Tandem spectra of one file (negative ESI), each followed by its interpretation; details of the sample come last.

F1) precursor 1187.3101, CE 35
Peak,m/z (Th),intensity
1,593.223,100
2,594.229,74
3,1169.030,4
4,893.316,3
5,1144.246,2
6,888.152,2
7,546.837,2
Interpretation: Best ion formula, uncertain: C54H59O30-. Much of the strong signal is not assigned to this ion. Eluted at 46.7 min.

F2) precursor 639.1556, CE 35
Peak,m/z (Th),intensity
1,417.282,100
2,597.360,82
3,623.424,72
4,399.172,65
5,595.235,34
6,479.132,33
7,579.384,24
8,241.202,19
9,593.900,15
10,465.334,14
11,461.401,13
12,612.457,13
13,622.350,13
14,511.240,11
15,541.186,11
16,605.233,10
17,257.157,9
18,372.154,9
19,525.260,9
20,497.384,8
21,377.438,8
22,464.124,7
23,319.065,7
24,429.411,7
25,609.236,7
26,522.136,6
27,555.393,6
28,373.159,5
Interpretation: Composition C28H31O17-; not identified further. Another ion of the same compound would help confirm this. Much of the strong signal is not assigned to this ion. Eluted at 46.8 min.

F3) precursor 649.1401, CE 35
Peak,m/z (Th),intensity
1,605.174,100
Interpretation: Best ion formula, uncertain: C29H29O17-. This scan alone may not settle the call. Much of the strong signal is not assigned to this ion. Eluted at 46.8 min.

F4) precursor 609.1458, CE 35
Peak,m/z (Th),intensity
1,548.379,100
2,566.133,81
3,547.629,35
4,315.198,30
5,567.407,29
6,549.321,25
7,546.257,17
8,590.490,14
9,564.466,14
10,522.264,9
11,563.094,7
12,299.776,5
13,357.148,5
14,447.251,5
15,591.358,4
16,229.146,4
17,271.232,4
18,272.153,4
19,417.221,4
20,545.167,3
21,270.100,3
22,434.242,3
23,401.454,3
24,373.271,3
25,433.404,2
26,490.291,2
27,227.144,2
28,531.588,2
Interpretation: Best ion formula, uncertain: C27H29O16-. Much of the strong signal is not assigned to this ion. Eluted at 46.9 min.

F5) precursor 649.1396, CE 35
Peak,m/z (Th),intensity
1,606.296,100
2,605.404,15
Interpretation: Best ion formula, uncertain: C29H29O17-. This scan alone may not settle the call. Much of the strong signal is not assigned to this ion. Eluted at 47.0 min.

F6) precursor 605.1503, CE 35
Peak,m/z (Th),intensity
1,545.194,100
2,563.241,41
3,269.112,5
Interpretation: Composition C28H29O15-; not identified further. This scan alone may not settle the call. Much of the strong signal is not assigned to this ion. Eluted at 47.0 min.

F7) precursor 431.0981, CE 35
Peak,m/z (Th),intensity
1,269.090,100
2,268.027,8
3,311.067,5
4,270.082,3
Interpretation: Composition C21H19O10-; not identified further. This scan alone may not settle the call. Eluted at 47.3 min.

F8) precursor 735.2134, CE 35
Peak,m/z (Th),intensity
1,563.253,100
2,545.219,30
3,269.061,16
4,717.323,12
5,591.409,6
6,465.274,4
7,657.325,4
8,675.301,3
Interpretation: Tentative formulas, best first: C26H45N2O18P2- 0.09. Eluted at 47.4 min.

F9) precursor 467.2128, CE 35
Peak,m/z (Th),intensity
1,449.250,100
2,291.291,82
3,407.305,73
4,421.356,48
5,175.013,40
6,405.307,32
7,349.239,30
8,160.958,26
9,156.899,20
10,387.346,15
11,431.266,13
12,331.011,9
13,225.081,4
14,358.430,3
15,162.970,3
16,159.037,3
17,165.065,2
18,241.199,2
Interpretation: Best ion formula, uncertain: C20H35O12-. This scan alone may not settle the call. Much of the strong signal is not assigned to this ion. Eluted at 47.5 min.

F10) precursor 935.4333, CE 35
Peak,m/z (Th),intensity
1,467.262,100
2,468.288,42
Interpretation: Best ion formula, uncertain: C40H71O24-. Another ion of the same compound would help confirm this. Eluted at 47.6 min.

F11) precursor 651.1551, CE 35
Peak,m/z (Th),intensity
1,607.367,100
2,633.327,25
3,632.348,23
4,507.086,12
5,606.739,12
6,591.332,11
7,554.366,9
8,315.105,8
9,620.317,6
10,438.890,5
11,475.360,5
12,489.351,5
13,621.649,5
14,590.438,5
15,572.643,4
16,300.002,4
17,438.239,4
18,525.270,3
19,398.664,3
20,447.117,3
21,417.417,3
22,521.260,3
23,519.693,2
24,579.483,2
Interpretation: Composition C29H31O17-; not identified further. Another ion of the same compound would help confirm this. Much of the strong signal is not assigned to this ion. Eluted at 47.6 min.

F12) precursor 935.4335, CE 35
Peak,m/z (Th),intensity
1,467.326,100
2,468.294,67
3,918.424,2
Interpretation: Best ion formula, uncertain: C40H71O24-. Another ion of the same compound would help confirm this. Eluted at 47.6 min.

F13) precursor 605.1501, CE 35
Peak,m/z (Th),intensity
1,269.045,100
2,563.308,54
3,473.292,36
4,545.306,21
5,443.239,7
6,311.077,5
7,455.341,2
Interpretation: Best ion formula, uncertain: C28H29O15-. This scan alone may not settle the call. Much of the strong signal is not assigned to this ion. Eluted at 47.9 min.

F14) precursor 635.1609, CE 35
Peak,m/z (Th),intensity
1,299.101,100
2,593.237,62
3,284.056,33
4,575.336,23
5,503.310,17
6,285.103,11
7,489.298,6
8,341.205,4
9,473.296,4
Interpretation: Composition C29H31O16-; not identified further. This scan alone may not settle the call. Eluted at 48.5 min.

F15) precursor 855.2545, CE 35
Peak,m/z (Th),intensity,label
1,383.182,100,C30H23-
2,384.219,19,
3,767.916,4,
4,811.475,4,
5,605.411,4,
6,707.352,4,
7,625.135,3,
8,812.369,3,
9,766.831,2,
Interpretation: Best ion formula, uncertain: C38H47O22-. This scan alone may not settle the call. Eluted at 48.7 min.

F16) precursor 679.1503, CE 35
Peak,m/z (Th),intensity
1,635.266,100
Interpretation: Composition C30H31O18-; not identified further. This scan alone may not settle the call. Much of the strong signal is not assigned to this ion. Eluted at 48.8 min.

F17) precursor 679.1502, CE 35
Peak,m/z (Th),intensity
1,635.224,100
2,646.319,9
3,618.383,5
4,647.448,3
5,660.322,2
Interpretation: Composition C30H31O18-; not identified further. This scan alone may not settle the call. Much of the strong signal is not assigned to this ion. Eluted at 48.9 min.

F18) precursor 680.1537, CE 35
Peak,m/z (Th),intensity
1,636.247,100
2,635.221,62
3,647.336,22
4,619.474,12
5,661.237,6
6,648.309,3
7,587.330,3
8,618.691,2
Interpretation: Composition C30H31O18-; not identified further. What was isolated is the M+1 isotope of that ion. Eluted at 48.9 min.

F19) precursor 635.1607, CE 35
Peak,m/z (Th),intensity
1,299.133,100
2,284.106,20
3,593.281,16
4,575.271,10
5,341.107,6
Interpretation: Best ion formula, uncertain: C29H31O16-. This scan alone may not settle the call. Eluted at 48.9 min.

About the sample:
Listed for the study as a whole: Petroselinum crispum, blank sample
MS platform: LTQ-FT (Thermo Fisher Scientific)
Sample metadata: cultivar: Paramount; treatment: cultivation shelf grown; organism: Petroselinum crispum; tissue: shoot
Data set: LC-MS analysis of parsley
Repository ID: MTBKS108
